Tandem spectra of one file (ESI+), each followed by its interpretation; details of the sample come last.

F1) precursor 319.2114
81.069   82 "C6H9+"; 93.070   65 "C7H9+"; 95.085   100 "C7H11+"; 109.101   37 "C8H13+"; 111.080   44 "C7H11O+"; 119.085   55 "C9H11+"; 121.100   80 "C9H13+"; 147.116   30 "C11H15+"; 189.165   44 "C14H21+"; 191.180   39 "C14H23+"
Result: Ion formula probably C16H31O6+. The call may need more than this one scan. RT = 13.8 min

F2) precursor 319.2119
81.070   98 "C6H9+"; 93.070   69 "C7H9+"; 95.085   100 "C7H11+"; 105.069   41 "C8H9+"; 111.080   36 "C7H11O+"; 119.086   44 "C9H11+"; 121.101   84 "C9H13+"; 159.116   47 "C12H15+"; 189.162   86 "C14H21+"; 209.132   38
Result: Ion formula probably C16H31O6+. The call may need more than this one scan. RT = 15.2 min

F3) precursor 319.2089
81.069   82 "C6H9+"; 93.070   62 "C7H9+"; 95.086   88 "C7H11+"; 105.068   35 "C8H9+"; 119.085   56 "C9H11+"; 121.101   83 "C9H13+"; 159.116   54 "C12H15+"; 189.165   100 "C14H21+"; 191.179   37 "C14H23+"; 209.136   47
Result: Ion formula probably C16H31O6+. The call may need more than this one scan. RT = 15.3 min

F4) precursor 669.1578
177.054   45 "C10H9O3+"; 178.059   4; 299.203   2; 317.201   4; 321.090   2; 331.079   100 "C17H15O7+"; 332.084   14; 333.091   5 "C24H13O2+"; 339.106   3; 493.101   2
Result: The ion is C29H33O18+. Likely class: Flavonoids. A better scan would help confirm this. RT = 9.0 min

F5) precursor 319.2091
81.069   88 "C6H9+"; 93.069   66 "C7H9+"; 95.086   84 "C7H11+"; 105.069   49 "C8H9+"; 111.082   30 "C7H11O+"; 119.085   48 "C9H11+"; 121.101   100 "C9H13+"; 145.100   27 "C11H13+"; 161.134   31 "C12H17+"; 189.163   65 "C14H21+"
Result: Ion formula probably C16H31O6+. The call may need more than this one scan. RT = 13.1 min

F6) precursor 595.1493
71.047   2; 85.027   7 "C4H5O2+"; 129.056   4; 147.063   3; 287.056   100 "C15H11O6+"; 288.059   15; 289.053   3; 449.104   48; 449.262   2; 450.112   14
Result: C30H27O13+; most likely C30H26O13 as [M+H]+. No structure assigned. Likely class: Flavonoids. RT = 5.8 min.
Ranked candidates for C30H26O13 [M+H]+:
- Tiliroside, O=C(C=Cc1ccc(O)cc1)OCC1OC(Oc2c(-c3ccc(O)cc3)oc3cc(O)cc(O)c3c2=O)C(O)C(O)C1O, p=0.10
- buddlenoid A, O=C(C=Cc1ccc(O)cc1)OCC1OC(Oc2cc(O)c3c(=O)c(O)c(-c4ccc(O)cc4)oc3c2)C(O)C(O)C1O, p=0.05
- O=C(C=Cc1ccc(O)cc1)OCC1OC(Oc2cc3c(O)cc(=O)cc-3oc2-c2ccc(O)c(O)c2)C(O)C(O)C1O, p=0.04
- 7-O-(4-Hydroxycinnamoyl) astragalin, O=C(C=Cc1ccc(O)cc1)Oc1cc(O)c2c(=O)c(OC3OC(CO)C(O)C(O)C3O)c(-c3ccc(O)cc3)oc2c1, p=0.03
- other, p=0.78

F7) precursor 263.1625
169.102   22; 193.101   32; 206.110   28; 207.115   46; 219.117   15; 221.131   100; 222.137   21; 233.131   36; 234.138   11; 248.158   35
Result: Probably not a sample metabolite as such: calcium adduct ion, CaC13H28ONa+. RT = 12.4 min

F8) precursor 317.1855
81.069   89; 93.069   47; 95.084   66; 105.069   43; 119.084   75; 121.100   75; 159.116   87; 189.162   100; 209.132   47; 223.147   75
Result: Probably not a sample metabolite as such: calcium adduct ion, CaC14H31NO4+. A better scan would help confirm this. RT = 16.0 min

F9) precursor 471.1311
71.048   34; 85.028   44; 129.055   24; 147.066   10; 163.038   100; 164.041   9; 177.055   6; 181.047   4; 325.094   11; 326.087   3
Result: Reads as metal adduct ion. RT = 6.0 min

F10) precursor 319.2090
81.069   73 "C6H9+"; 93.070   69 "C7H9+"; 95.085   100 "C7H11+"; 105.070   31 "C8H9+"; 109.101   37 "C8H13+"; 111.080   45 "C7H11O+"; 119.085   39 "C9H11+"; 121.101   73 "C9H13+"; 189.163   42 "C14H21+"; 191.179   33 "C14H23+"
Result: Ion formula probably C16H31O6+. The call may need more than this one scan. RT = 13.5 min

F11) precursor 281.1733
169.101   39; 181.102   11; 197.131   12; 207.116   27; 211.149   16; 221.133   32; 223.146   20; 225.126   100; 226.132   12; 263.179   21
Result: Probably not a sample metabolite as such: calcium adduct ion, CaC15H29O2+. RT = 12.4 min

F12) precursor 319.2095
81.069   64 "C6H9+"; 83.047   36 "C5H7O+"; 93.070   64 "C7H9+"; 95.085   100 "C7H11+"; 105.070   34 "C8H9+"; 109.100   40 "C8H13+"; 111.079   38 "C7H11O+"; 121.101   79 "C9H13+"; 147.117   29 "C11H15+"; 189.161   45
Result: Ion formula probably C16H31O6+. The call may need more than this one scan. RT = 13.8 min

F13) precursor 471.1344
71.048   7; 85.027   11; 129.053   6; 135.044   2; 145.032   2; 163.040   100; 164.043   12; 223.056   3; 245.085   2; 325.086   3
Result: Reads as metal adduct ion. RT = 6.3 min

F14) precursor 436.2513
137.059   41 "C8H9O2+"; 159.116   17 "C12H15+"; 189.164   100 "C14H21+"; 190.167   18; 211.148   31 "C16H19+"; 225.127   24 "C16H17O+"; 253.193   29 "C19H25+"; 263.179   36 "C20H23+"; 281.187   40 "C20H25O+"; 299.199   45 "C20H27O2+"
Result: Ion formula probably C27H34NO4+. RT = 14.5 min

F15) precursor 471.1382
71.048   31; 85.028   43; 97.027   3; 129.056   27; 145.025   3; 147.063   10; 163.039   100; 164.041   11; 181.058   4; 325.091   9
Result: Reads as metal adduct ion. RT = 5.8 min

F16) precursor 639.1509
145.033   5; 177.054   32 "C10H9O3+"; 178.059   3; 207.057   4; 271.061   4 "C15H11O5+"; 301.069   100 "C16H13O6+"; 302.070   17; 303.083   6; 321.149   3; 422.241   3
Result: C28H31O17+; most likely C28H30O17 as [M+H]+. No structure assigned. Likely class: Flavonoids. RT = 8.4 min.
Ranked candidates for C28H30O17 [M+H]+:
- COc1cc(-c2cc(=O)c3c(O)cc(OC4OC(CO)C(O)C(O)C4OC4OC(C(=O)O)C(O)C(O)C4O)cc3o2)ccc1O, p=0.18
- other, p=0.82

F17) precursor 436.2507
137.058   56 "C8H9O2+"; 159.116   21 "C12H15+"; 189.164   100 "C14H21+"; 190.169   15; 211.147   37 "C16H19+"; 225.127   20 "C16H17O+"; 253.195   37 "C19H25+"; 263.181   30 "C20H23+"; 281.189   44 "C20H25O+"; 299.198   56 "C20H27O2+"
Result: Ion formula probably C27H34NO4+. RT = 14.5 min

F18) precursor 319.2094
81.069   74 "C6H9+"; 93.069   64 "C7H9+"; 95.085   100 "C7H11+"; 105.069   32 "C8H9+"; 109.101   32 "C8H13+"; 111.080   43 "C7H11O+"; 119.084   35 "C9H11+"; 121.101   75 "C9H13+"; 161.132   32 "C12H17+"; 189.163   39 "C14H21+"
Result: Ion formula probably C16H31O6+. The call may need more than this one scan. RT = 13.5 min

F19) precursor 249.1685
81.070   64 "C6H9+"; 91.056   14; 93.071   36 "C7H9+"; 95.087   26 "C7H11+"; 105.069   17 "C8H9+"; 107.087   50 "C8H11+"; 119.084   15 "C9H11+"; 121.101   100 "C9H13+"; 133.100   38 "C10H13+"; 189.160   47
Result: Ion formula probably C12H25O5+. The call may need more than this one scan. RT = 11.2 min

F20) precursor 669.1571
177.055   51 "C10H9O3+"; 178.057   9; 281.191   3; 299.199   5 "C20H27O2+"; 317.209   9; 331.080   100 "C17H15O7+"; 332.084   17; 333.087   4; 339.110   5 "C16H19O8+"; 493.133   3
Result: C29H33O18+; most likely C29H32O18 as [M+H]+. No structure assigned. Likely class: Flavonoids. A better scan would help confirm this. RT = 9.0 min

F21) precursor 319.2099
81.070   78 "C6H9+"; 93.070   68 "C7H9+"; 95.085   100 "C7H11+"; 105.069   35 "C8H9+"; 109.101   45 "C8H13+"; 111.080   41 "C7H11O+"; 119.085   37 "C9H11+"; 121.101   63 "C9H13+"; 189.163   45 "C14H21+"; 191.179   34 "C14H23+"
Result: Ion formula probably C16H31O6+. The call may need more than this one scan. RT = 11.3 min

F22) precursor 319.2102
81.069   71 "C6H9+"; 95.084   30 "C7H11+"; 119.084   40 "C9H11+"; 121.101   73 "C9H13+"; 133.100   31 "C10H13+"; 145.100   32 "C11H13+"; 159.115   58 "C12H15+"; 189.163   100 "C14H21+"; 209.131   72; 223.146   48
Result: Ion formula probably C16H31O6+. The call may need more than this one scan. RT = 17.4 min

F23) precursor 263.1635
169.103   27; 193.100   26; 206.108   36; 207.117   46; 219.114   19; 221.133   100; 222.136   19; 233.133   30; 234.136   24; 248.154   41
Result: Probably not a sample metabolite as such: calcium adduct ion, CaC13H28ONa+. RT = 12.4 min

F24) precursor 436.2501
81.068   14 "C6H9+"; 137.058   36 "C8H9O2+"; 159.114   14; 189.162   100 "C14H21+"; 211.146   29 "C16H19+"; 225.125   20 "C16H17O+"; 253.193   32 "C19H25+"; 263.178   31 "C20H23+"; 281.190   40 "C20H25O+"; 299.200   34 "C20H27O2+"
Result: Ion formula probably C27H34NO4+. RT = 14.5 min

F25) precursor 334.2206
88.039   100; 95.086   14 "C7H11+"; 119.085   14 "C9H11+"; 121.099   9; 159.115   18; 173.137   11; 185.132   10 "C14H17+"; 187.148   10 "C14H19+"; 189.162   32 "C14H21+"; 229.198   23
Result: Ion formula probably C16H32NO6+. The call may need more than this one scan. RT = 7.5 min

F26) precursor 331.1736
81.070   44 "C6H9+"; 107.086   40 "C8H11+"; 133.101   28 "C10H13+"; 135.080   45 "C9H11O+"; 137.059   100 "C8H9O2+"; 139.075   43 "C8H11O2+"; 175.147   75 "C13H19+"; 190.134   28; 203.142   34 "C14H19O+"; 269.189   25
Result: Ion formula probably C16H27O7+. The call may need more than this one scan. RT = 9.0 min

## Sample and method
Organism or sample type: Eremophila conglomerata
Acquired on: micrOTOF-Q II
Material: leaf extract
Phylogenetic clade: h12
Setting: eremean
Dataset: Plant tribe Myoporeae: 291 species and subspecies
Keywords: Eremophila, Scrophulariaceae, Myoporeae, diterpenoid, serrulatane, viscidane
